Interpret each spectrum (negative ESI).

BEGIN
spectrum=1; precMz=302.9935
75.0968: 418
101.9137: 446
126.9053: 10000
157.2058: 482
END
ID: Reads as inorganic or metal-containing ion. Elutes at 57.9 min. CE 37.

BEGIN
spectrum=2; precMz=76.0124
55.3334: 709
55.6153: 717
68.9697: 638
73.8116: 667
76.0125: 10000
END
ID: The ion is C2H3O3-. What was isolated is the M+1 isotope of that ion. Elutes at 58.0 min. CE 37.

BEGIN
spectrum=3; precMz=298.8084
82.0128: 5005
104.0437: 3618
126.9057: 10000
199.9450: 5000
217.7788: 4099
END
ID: Reads as inorganic or metal-containing ion. Elutes at 57.3 min. CE 37.

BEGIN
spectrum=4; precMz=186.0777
57.9930: 2349 "CNO2-"
71.0901: 1888
74.0250: 10000 "C2H4NO2-"
125.0972: 2715
126.9055: 7441
186.0792: 2153 "C8H12NO4- precursor"
END
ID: Ion formula probably C8H12NO4-. Elutes at 57.3 min. CE 37.

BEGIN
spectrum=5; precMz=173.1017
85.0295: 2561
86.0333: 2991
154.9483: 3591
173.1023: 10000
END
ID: The ion is C8H14NO3-. What was isolated is the M+1 isotope of that ion. Elutes at 57.3 min. CE 37.

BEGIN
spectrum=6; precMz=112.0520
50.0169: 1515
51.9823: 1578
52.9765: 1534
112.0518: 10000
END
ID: C4H6N3O-; most likely C4H7N3O as [M-H]-. No structure assigned. Elutes at 57.7 min. CE 37.

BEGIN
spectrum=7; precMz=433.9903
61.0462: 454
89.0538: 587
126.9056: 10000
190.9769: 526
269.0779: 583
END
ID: Reads as inorganic or metal-containing ion. Elutes at 57.3 min. CE 37.

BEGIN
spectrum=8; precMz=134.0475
52.7756: 370
66.3938: 343
83.8504: 354
92.0259: 433 "C4H2N3-"
107.0365: 2607 "C4H3N4-"
134.0477: 10000 "C5H4N5- precursor"
END
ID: The ion is C5H4N5-. Elutes at 57.8 min. CE 37.

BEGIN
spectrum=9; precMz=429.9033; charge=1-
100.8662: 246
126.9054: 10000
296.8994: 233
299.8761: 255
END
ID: Reads as inorganic or metal-containing ion. Elutes at 58.0 min. CE 37.

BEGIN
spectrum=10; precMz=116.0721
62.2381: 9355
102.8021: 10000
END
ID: Ion formula probably C5H10NO2-. May be an in-source fragment. Much of the strong signal is not assigned to this ion. The spectrum may be mixed. Elutes at 57.4 min. CE 37.

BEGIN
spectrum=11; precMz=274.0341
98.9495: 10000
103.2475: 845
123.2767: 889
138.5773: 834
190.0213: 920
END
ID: Reads as inorganic or metal-containing ion. A better scan would help confirm this. Elutes at 57.5 min. CE 37.

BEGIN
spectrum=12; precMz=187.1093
55.3535: 1517
59.0137: 2129 "C2H3O2-"
66.1139: 1871
72.5811: 1674
74.0250: 10000 "C2H4NO2-"
76.7811: 1770
90.3905: 1729
101.0723: 7495 "C4H9N2O-"
164.3788: 1823
END
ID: C8H15N2O3-; most likely C8H16N2O3 as [M-H]-. No structure assigned. Class: Carboxylic acids and derivatives. Elutes at 57.3 min. CE 37.

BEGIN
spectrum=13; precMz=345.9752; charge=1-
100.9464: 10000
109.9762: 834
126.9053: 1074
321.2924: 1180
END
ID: Reads as inorganic or metal-containing ion. Elutes at 57.4 min. CE 37.

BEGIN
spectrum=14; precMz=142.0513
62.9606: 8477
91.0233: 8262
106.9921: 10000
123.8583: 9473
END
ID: Ion formula probably C6H8NO3-. Much of the strong signal is not assigned to this ion. Elutes at 57.5 min. CE 37.

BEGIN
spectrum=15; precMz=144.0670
58.0299: 10000 "C2H4NO-"
71.9678: 5889
101.0951: 1323
102.0564: 6147 "C4H8NO2-"
END
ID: Tentatively 4-acetamidobutanoate, CC(=O)NCCCC(=O)O or a related isomer (C6H11NO3, [M-H]-). Class: Carboxylic acids and derivatives. Elutes at 57.4 min. CE 37.
Chance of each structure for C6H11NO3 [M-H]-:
- 0.49 4-acetamidobutanoate, CC(=O)NCCCC(=O)O
- 0.09 2-acetamidobutanoic acid, CCC(NC(C)=O)C(=O)O
- 0.42 none of these

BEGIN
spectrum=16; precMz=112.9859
68.9959: 10000 "CF3-"
71.8788: 1509
105.1014: 335
112.9856: 374 "C2F3O2- precursor"
END
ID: [M-H]- of C2HF3O2; best candidate, uncertain: Trifluoroacetic acid, O=C(O)C(F)(F)F. Class: Carboxylic acids and derivatives. Elutes at 57.8 min. CE 37.
Chance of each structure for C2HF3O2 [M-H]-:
- 0.51 Trifluoroacetic acid, O=C(O)C(F)(F)F
- 0.10 2,2-difluoro-2-hydroxyacetyl fluoride, O=C(F)C(O)(F)F
- 0.05 3,3,4-trifluorodioxetane, FC1OOC1(F)F
- 0.34 none of these

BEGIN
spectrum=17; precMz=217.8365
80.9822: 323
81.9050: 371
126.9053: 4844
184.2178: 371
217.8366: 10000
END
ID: Reads as inorganic or metal-containing ion. Elutes at 57.8 min. CE 37.

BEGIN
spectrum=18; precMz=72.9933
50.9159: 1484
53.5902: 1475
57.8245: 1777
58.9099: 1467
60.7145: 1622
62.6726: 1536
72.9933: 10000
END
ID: Ion formula probably C2HO3-. May be an in-source fragment. Elutes at 58.0 min. CE 37.

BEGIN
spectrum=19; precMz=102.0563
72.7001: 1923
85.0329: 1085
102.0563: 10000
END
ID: Ion formula probably C4H8NO2-. May be an in-source fragment. Elutes at 57.3 min. CE 37.

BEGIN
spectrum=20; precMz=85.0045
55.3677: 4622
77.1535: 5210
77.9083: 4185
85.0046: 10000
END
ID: The ion is C2HN2O2-. A better scan would help confirm this. Much of the strong signal is not assigned to this ion. Elutes at 57.8 min. CE 37.

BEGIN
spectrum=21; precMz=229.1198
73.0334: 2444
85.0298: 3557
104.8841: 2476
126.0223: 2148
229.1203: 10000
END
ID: C10H17N2O4-; most likely C10H18N2O4 as [M-H]-. No structure assigned. Elutes at 57.5 min. CE 37.

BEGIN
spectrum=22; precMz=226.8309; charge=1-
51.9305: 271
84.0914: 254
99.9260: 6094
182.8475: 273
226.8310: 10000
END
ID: Reads as inorganic or metal-containing ion. Elutes at 57.4 min. CE 37.

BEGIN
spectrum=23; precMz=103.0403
59.0139: 10000 "C2H3O2-"
87.9315: 369
103.0405: 723 "C4H7O3- precursor"
END
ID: The ion is C4H7O3-. A better scan would help confirm this. Elutes at 57.7 min. CE 37.

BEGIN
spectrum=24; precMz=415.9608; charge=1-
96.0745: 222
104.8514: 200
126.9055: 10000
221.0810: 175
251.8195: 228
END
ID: Reads as inorganic or metal-containing ion. Elutes at 57.5 min. CE 37.

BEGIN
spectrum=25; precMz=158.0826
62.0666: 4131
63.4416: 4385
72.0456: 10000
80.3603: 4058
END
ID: The ion is C7H12NO3-. A better scan would help confirm this. Much of the strong signal is not assigned to this ion. Elutes at 57.4 min. CE 37.

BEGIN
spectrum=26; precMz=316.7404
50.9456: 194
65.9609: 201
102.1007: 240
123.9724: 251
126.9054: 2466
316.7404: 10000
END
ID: Reads as inorganic or metal-containing ion. Elutes at 57.3 min. CE 37.

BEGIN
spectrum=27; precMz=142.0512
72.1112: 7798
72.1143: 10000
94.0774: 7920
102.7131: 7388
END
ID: The ion is C6H8NO3-. This ion alone may not settle the call. Much of the strong signal is not assigned to this ion. Elutes at 57.9 min. CE 37.

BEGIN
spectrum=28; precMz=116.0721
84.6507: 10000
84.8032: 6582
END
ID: Ion formula probably C5H10NO2-. A better scan would help confirm this. Much of the strong signal is not assigned to this ion. The spectrum may be mixed. Elutes at 57.9 min. CE 37.

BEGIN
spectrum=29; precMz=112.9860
54.4902: 407
68.5714: 347
68.9960: 10000 "CF3-"
71.8784: 831
END
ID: C2F3O2-; most likely C2HF3O2 as [M-H]-. No structure assigned. Elutes at 57.4 min. CE 37.
Chance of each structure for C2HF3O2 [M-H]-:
- 0.47 Trifluoroacetic acid, O=C(O)C(F)(F)F
- 0.53 none of these

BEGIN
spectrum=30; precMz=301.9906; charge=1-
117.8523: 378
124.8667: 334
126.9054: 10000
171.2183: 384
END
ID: Reads as inorganic or metal-containing ion. Elutes at 57.5 min. CE 37.

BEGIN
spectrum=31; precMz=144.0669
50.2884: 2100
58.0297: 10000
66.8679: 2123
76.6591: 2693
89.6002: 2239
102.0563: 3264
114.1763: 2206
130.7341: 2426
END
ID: [M-H]- of C6H11NO3; best candidate, uncertain: 4-acetamidobutanoate, CC(=O)NCCCC(=O)O. Much of the strong signal is not assigned to this ion. Elutes at 57.8 min. CE 37.

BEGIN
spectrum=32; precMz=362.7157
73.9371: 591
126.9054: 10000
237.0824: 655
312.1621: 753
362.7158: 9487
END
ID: Reads as inorganic or metal-containing ion. Elutes at 57.4 min. CE 37.

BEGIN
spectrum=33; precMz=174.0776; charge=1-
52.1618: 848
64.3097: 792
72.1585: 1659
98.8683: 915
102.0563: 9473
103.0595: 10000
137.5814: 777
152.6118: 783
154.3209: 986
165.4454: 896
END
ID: C7H12NO4-; most likely C7H13NO4 as [M-H]-. No structure assigned. Much of the strong signal is not assigned to this ion. Elutes at 57.9 min. CE 37.

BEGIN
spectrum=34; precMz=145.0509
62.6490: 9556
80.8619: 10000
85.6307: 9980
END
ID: The ion is C6H9O4-. A better scan would help confirm this. Much of the strong signal is not assigned to this ion. Elutes at 57.9 min. CE 37.

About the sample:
Organism or sample type: Mus musculus
MS platform: Thermo Q Exactive Plus Orbitrap
Study design: Primary hepatocytes from GLS2 knockout and wild-type mice were compared after a glutamine-free period and 60 min of glutamine resupply. The aim was to find metabolite features altered by GLS2 loss and to test a retention time prediction model for identifying them.
Time: 60 min after glutamine
Treatment: 5 mM glutamine resupply after glutamine-free medium
Genotype: wild type
Material: primary hepatocytes
This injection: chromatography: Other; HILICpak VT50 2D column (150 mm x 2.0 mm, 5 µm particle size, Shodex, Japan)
Study: GLS2KO vs WT mouse hepatocytes
